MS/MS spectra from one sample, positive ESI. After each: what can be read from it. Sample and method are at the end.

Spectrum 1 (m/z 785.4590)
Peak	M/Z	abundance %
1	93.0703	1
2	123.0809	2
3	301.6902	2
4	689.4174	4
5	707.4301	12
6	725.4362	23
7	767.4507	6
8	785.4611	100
Neutral losses: H2O to 767.4507, C2H4O2 to 725.4362. Fragments with one fitting formula: 123.0809 C8H11O+, 93.0703 C7H9+. Retention 9.0 min.

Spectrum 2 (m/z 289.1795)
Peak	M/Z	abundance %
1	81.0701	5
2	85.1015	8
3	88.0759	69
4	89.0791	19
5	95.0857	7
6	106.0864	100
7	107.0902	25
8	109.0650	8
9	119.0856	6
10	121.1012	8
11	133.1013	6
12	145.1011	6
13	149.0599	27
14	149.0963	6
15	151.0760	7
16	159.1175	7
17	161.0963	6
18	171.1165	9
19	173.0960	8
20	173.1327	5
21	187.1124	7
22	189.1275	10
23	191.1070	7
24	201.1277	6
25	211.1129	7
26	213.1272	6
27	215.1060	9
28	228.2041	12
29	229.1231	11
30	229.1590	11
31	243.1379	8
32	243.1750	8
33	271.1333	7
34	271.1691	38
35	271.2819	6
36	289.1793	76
Composition C18H25O3+; not identified further. Retention 9.1 min.

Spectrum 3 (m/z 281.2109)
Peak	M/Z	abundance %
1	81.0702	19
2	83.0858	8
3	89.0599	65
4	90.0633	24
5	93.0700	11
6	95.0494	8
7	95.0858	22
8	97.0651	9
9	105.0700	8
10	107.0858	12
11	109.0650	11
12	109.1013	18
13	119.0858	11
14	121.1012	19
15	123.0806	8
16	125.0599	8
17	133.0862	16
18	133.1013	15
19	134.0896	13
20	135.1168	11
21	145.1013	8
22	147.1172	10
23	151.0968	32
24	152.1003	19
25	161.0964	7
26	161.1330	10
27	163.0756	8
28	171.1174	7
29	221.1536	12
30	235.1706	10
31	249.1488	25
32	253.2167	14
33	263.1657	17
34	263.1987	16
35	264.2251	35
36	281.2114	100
Tentative composition C17H29O3+. Estimated probability 0.52. Retention 9.5 min.
Peak formulas, by exact mass: 81.0702 C6H9+; 83.0858 C6H11+; 93.0700 C7H9+; 95.0494 C6H7O+; 95.0858 C7H11+; 97.0651 C6H9O+; 105.0700 C8H9+; 107.0858 C8H11+; 109.0650 C7H9O+; 109.1013 C8H13+; 119.0858 C9H11+; 121.1012 C9H13+; 123.0806 C8H11O+; 125.0599 C7H9O2+; 133.1013 C10H13+; 135.1168 C10H15+; 145.1013 C11H13+; 147.1172 C11H15+; 161.1330 C12H17+; 221.1536 C14H21O2+; 235.1706 C15H23O2+; 253.2167 C16H29O2+; 281.2114 C17H29O3+ precursor

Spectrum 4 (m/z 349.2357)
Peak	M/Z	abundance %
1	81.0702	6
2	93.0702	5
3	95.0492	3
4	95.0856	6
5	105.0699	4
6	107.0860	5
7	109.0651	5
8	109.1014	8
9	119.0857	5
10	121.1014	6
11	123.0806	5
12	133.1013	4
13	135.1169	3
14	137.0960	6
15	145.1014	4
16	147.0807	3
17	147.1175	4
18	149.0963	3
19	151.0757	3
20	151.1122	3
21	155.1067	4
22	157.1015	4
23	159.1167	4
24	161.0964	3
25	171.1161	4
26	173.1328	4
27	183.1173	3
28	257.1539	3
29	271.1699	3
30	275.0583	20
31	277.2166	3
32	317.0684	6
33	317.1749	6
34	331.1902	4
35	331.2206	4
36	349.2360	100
C19H34NaO4+; most likely C19H34O4 as [M+Na]+. No structure assigned. Another ion of the same compound would help confirm this. Estimated probability 0.90. Retention 10.0 min.
Peak formulas, by exact mass: 81.0702 C6H9+; 93.0702 C7H9+; 95.0492 C6H7O+; 95.0856 C7H11+; 105.0699 C8H9+; 107.0860 C8H11+; 109.0651 C7H9O+; 109.1014 C8H13+; 119.0857 C9H11+; 121.1014 C9H13+; 123.0806 C8H11O+; 133.1013 C10H13+; 135.1169 C10H15+; 137.0960 C9H13O+; 145.1014 C11H13+; 147.0807 C10H11O+; 147.1175 C11H15+; 149.0963 C10H13O+; 151.0757 C9H11O2+; 151.1122 C10H15O+; 155.1067 C9H15O2+; 157.1015 C12H13+; 159.1167 C12H15+; 161.0964 C11H13O+; 171.1161 C13H15+; 173.1328 C13H17+; 183.1173 C14H15+; 277.2166 C18H29O2+; 349.2360 C19H34NaO4+ precursor

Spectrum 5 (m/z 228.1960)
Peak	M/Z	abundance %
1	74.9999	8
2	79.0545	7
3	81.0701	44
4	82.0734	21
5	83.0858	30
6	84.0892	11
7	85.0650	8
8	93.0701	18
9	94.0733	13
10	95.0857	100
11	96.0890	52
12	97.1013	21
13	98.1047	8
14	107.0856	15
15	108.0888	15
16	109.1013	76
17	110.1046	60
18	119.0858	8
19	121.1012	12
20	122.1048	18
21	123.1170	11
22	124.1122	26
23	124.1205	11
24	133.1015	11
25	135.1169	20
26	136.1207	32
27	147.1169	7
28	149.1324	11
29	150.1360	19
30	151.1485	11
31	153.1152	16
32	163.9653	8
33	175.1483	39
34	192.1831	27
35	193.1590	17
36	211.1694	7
Neutral losses: H2O + NH3 to 193.1590. Fragments with one fitting formula: 151.1485 C11H19+, 124.1122 C8H14N+, 123.1170 C9H15+, 109.1013 C8H13+, 97.1013 C7H13+, 95.0857 C7H11+, 85.0650 C5H9O+, 83.0858 C6H11+, 81.0701 C6H9+. Retention 10.0 min.

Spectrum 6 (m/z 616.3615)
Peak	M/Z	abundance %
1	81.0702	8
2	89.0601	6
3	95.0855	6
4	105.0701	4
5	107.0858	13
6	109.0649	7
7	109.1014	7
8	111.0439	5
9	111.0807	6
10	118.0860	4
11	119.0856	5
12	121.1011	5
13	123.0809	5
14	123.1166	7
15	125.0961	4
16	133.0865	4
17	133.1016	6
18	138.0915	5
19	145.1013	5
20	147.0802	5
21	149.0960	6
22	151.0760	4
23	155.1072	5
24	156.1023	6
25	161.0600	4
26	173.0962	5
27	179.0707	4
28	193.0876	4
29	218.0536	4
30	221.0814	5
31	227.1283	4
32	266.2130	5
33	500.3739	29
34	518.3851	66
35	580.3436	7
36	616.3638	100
Neutral losses: H3PO4 to 518.3851. Fragments with one fitting formula: 156.1023 C8H14NO2+, 155.1072 C9H15O2+, 151.0760 C9H11O2+, 145.1013 C11H13+, 138.0915 C8H12NO+, 133.1016 C10H13+, 133.0865 C6H13O3+, 125.0961 C8H13O+, 123.1166 C9H15+, 123.0809 C8H11O+, 121.1011 C9H13+, 119.0856 C9H11+, 118.0860 C5H12NO2+, 111.0807 C7H11O+, 109.1014 C8H13+, 109.0649 C7H9O+, 107.0858 C8H11+, 105.0701 C8H9+, 95.0855 C7H11+, 89.0601 C4H9O2+, 81.0702 C6H9+. Retention 10.0 min.

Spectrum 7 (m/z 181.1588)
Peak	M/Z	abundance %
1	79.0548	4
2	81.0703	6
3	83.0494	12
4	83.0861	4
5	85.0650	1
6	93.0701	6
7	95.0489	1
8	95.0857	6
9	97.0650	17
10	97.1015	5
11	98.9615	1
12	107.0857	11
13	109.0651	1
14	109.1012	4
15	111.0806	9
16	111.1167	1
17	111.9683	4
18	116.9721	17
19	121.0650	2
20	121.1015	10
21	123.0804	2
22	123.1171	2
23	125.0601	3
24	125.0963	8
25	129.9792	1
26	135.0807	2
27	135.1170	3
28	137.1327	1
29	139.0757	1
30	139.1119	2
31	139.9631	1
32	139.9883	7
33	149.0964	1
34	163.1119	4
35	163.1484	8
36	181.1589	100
Composition C12H21O+; not identified further. Class: Organooxygen compounds. Estimated probability 1.00. Retention 10.1 min.
Peak formulas, by exact mass: 79.0548 C6H7+; 81.0703 C6H9+; 83.0494 C5H7O+; 83.0861 C6H11+; 85.0650 C5H9O+; 93.0701 C7H9+; 95.0857 C7H11+; 97.0650 C6H9O+; 97.1015 C7H13+; 107.0857 C8H11+; 109.1012 C8H13+; 111.0806 C7H11O+; 111.1167 C8H15+; 121.1015 C9H13+; 123.0804 C8H11O+; 123.1171 C9H15+; 125.0963 C8H13O+; 135.1170 C10H15+; 137.1327 C10H17+; 139.1119 C9H15O+; 163.1484 C12H19+; 181.1589 C12H21O+ precursor

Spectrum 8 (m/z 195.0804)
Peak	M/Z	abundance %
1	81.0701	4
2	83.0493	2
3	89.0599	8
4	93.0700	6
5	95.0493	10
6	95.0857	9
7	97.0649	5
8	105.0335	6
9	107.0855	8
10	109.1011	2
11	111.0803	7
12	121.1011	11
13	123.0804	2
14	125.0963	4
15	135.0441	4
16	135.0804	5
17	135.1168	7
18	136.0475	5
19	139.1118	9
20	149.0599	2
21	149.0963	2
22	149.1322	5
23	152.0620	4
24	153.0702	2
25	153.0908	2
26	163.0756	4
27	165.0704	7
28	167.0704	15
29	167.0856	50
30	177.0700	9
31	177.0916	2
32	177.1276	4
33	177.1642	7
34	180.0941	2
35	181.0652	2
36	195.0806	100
Composition C14H11O+; not identified further. Retention 10.2 min.

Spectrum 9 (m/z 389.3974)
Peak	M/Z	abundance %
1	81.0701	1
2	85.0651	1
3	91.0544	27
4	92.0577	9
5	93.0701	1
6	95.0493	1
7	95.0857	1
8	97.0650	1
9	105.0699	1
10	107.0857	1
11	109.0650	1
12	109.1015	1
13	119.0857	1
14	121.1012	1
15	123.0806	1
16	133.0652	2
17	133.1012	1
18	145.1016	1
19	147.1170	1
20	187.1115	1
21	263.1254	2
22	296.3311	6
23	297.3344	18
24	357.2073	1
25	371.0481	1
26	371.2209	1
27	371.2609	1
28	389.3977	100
Fragments with one fitting formula: 109.1015 C8H13+, 91.0544 C7H7+. Often a marker: 91.0544 (benzyl or tropylium); isomers are possible. Retention 10.4 min.

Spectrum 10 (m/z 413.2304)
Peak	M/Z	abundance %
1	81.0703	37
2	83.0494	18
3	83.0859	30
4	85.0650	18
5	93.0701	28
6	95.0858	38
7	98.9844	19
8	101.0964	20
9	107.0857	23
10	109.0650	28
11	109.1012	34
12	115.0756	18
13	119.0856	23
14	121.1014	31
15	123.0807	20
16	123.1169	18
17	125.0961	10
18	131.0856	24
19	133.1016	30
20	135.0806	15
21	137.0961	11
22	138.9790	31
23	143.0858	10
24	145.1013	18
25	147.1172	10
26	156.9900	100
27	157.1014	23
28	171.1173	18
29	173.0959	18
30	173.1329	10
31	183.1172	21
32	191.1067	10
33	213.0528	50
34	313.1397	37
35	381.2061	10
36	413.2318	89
Tentative composition C18H38O8P+. Estimated probability 0.53. Retention 10.4 min.
Peak formulas, by exact mass: 81.0703 C6H9+; 83.0494 C5H7O+; 83.0859 C6H11+; 85.0650 C5H9O+; 93.0701 C7H9+; 95.0858 C7H11+; 98.9844 H4O4P+; 101.0964 C6H13O+; 107.0857 C8H11+; 109.0650 C7H9O+; 109.1012 C8H13+; 115.0756 C6H11O2+; 119.0856 C9H11+; 121.1014 C9H13+; 123.0807 C8H11O+; 123.1169 C9H15+; 125.0961 C8H13O+; 131.0856 C10H11+; 133.1016 C10H13+; 135.0806 C9H11O+; 137.0961 C9H13O+; 138.9790 C2H4O5P+; 143.0858 C11H11+; 145.1013 C11H13+; 147.1172 C11H15+; 156.9900 C2H6O6P+; 157.1014 C12H13+; 171.1173 C13H15+; 173.0959 C12H13O+; 173.1329 C13H17+; 183.1172 C14H15+; 191.1067 C12H15O2+; 213.0528 C6H14O6P+; 413.2318 C18H38O8P+ precursor

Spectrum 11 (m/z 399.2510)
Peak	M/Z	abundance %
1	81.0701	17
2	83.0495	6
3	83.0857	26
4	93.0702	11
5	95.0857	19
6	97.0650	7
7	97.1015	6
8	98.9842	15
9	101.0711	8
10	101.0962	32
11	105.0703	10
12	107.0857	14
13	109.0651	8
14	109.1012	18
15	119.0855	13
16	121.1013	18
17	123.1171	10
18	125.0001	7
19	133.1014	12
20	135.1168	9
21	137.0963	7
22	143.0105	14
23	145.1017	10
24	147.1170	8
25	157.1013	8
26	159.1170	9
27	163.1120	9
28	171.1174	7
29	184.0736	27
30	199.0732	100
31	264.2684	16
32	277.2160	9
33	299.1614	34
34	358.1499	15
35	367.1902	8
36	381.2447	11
[M+H]+ of C18H39O7P; best candidate, uncertain: Tri(butoxyethyl)phosphate, CCCCOCCOP(=O)(OCCOCCCC)OCCOCCCC. Estimated probability 0.62. Retention 10.5 min.
Ranked candidates for C18H39O7P [M+H]+: Tri(butoxyethyl)phosphate, CCCCOCCOP(=O)(OCCOCCCC)OCCOCCCC: 62%; something else: 38%
Peak formulas, by exact mass: 81.0701 C6H9+; 83.0495 C5H7O+; 83.0857 C6H11+; 93.0702 C7H9+; 95.0857 C7H11+; 97.0650 C6H9O+; 97.1015 C7H13+; 98.9842 H4O4P+; 101.0962 C6H13O+; 105.0703 C8H9+; 107.0857 C8H11+; 109.0651 C7H9O+; 109.1012 C8H13+; 119.0855 C9H11+; 121.1013 C9H13+; 123.1171 C9H15+; 125.0001 C2H6O4P+; 133.1014 C10H13+; 135.1168 C10H15+; 137.0963 C9H13O+; 143.0105 C2H8O5P+; 145.1017 C11H13+; 147.1170 C11H15+; 157.1013 C12H13+; 159.1170 C12H15+; 163.1120 C11H15O+; 171.1174 C13H15+; 184.0736 C9H12O4+•; 199.0732 C6H16O5P+; 299.1614 C12H28O6P+

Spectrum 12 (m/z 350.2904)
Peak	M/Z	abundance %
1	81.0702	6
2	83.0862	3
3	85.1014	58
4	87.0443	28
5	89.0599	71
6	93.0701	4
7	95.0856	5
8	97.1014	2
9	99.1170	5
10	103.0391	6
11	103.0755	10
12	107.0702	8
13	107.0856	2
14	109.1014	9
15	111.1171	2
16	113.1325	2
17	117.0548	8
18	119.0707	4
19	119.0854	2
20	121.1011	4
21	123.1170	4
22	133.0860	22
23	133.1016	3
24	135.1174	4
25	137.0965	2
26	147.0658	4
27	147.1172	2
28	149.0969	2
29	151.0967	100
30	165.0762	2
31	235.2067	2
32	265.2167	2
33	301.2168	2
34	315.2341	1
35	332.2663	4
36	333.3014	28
Tentative composition C18H40NO5+. Estimated probability 0.66. Retention 10.9 min.
Peak formulas, by exact mass: 81.0702 C6H9+; 85.1014 C6H13+; 87.0443 C4H7O2+; 95.0856 C7H11+; 99.1170 C7H15+; 103.0391 C4H7O3+; 103.0755 C5H11O2+; 107.0702 C4H11O3+; 109.1014 C8H13+; 117.0548 C5H9O3+; 119.0707 C5H11O3+; 151.0967 C6H15O4+

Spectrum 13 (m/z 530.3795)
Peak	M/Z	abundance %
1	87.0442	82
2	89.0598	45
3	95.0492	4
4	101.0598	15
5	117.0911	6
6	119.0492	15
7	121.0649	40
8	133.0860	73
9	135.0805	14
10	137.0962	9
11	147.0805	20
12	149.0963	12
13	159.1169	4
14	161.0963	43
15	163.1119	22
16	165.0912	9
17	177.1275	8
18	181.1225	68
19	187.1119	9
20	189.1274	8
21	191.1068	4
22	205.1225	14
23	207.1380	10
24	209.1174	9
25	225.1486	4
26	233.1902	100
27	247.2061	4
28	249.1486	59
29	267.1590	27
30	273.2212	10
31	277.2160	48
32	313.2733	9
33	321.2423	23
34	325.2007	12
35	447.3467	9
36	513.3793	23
Fragments with one fitting formula: 163.1119 C11H15O+, 149.0963 C10H13O+, 137.0962 C9H13O+, 135.0805 C9H11O+, 133.0860 C6H13O3+, 121.0649 C8H9O+, 117.0911 C6H13O2+, 101.0598 C5H9O2+, 89.0598 C4H9O2+, 87.0442 C4H7O2+. Often a marker: 133.0860 (polyethylene glycol unit), 89.0598 (polyethylene glycol unit); isomers are possible. Tentative formulas, best first: C27H52N3O7+ 0.33. Retention 10.9 min.

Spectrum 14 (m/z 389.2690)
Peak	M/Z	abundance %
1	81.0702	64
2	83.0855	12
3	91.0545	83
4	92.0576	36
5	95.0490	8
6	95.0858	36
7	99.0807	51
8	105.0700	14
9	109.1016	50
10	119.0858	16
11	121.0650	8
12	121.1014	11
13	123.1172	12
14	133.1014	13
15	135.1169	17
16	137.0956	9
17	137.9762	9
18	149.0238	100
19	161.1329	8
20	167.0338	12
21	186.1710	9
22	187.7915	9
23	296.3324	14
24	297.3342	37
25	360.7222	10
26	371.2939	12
C24H37O4+; most likely C24H36O4 as [M+H]+. No structure assigned. Estimated probability 0.83. Retention 11.2 min.
Ranked candidates for C24H36O4 [M+H]+: CC1(CCCCCCCCCCc2ccccc2)CC2(C)OC(=O)CC2OO1: 8%; bis[(2E)-octa-2,7-dienyl] cyclohexane-1,2-dicarboxylate, C=CCCCC=CCOC(=O)C1CCCCC1C(=O)OCC=CCCCC=C: 5%; something else: 87%
Peak formulas, by exact mass: 81.0702 C6H9+; 83.0855 C6H11+; 91.0545 C7H7+; 95.0490 C6H7O+; 95.0858 C7H11+; 99.0807 C6H11O+; 105.0700 C8H9+; 109.1016 C8H13+; 119.0858 C9H11+; 121.0650 C8H9O+; 121.1014 C9H13+; 123.1172 C9H15+; 133.1014 C10H13+; 135.1169 C10H15+; 137.0956 C9H13O+; 149.0238 C8H5O3+; 161.1329 C12H17+; 167.0338 C8H7O4+

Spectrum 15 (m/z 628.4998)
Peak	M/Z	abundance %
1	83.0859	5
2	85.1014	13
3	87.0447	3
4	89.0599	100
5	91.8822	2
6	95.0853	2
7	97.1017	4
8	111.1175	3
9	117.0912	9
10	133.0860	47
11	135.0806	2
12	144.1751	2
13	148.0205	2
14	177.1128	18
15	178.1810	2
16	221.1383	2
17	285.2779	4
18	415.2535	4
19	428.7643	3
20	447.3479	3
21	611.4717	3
[M+NH4]+ of C32H66O10; a weak lead is CCCCCCCCCCCCCCOCCOCCOCCOCCOCCOCCOCCOCCOCCO or something close to it. Class: Organooxygen compounds. Estimated probability 0.69. Retention 11.3 min.
Ranked candidates for C32H66O10 [M+NH4]+: CCCCCCCCCCCCCCOCCOCCOCCOCCOCCOCCOCCOCCOCCO: 69%; something else: 31%
Peak formulas, by exact mass: 83.0859 C6H11+; 85.1014 C6H13+; 89.0599 C4H9O2+; 117.0912 C6H13O2+; 133.0860 C6H13O3+; 177.1128 C8H17O4+; 415.2535 C18H39O10+

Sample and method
Source given for the study: environmental samples
Instrument: Q-Exactive
Preparation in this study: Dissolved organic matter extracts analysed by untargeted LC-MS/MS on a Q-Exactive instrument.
Method: Q-Exactive LC-MS/MS
Material: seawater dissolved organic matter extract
Title: DOM Scripps Pier - 02162016
Repository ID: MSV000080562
